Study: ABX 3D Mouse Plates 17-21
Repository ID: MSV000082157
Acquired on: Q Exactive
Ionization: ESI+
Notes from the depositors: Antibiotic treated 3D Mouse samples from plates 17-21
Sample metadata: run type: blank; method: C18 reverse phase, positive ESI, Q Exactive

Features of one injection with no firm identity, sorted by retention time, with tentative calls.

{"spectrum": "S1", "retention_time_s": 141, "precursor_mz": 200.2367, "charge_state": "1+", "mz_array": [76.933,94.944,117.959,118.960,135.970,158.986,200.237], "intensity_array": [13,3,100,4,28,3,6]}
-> Tentative composition C13H30N+. Some main peaks are unassigned, so the spectrum may be mixed.

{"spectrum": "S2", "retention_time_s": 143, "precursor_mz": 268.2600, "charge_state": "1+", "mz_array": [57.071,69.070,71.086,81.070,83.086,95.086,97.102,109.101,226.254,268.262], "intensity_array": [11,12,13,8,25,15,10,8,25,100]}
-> No annotation.

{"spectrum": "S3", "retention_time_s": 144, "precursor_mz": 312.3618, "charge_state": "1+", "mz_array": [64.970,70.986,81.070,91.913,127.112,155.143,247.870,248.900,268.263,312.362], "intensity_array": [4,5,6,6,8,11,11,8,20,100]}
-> Unknown.
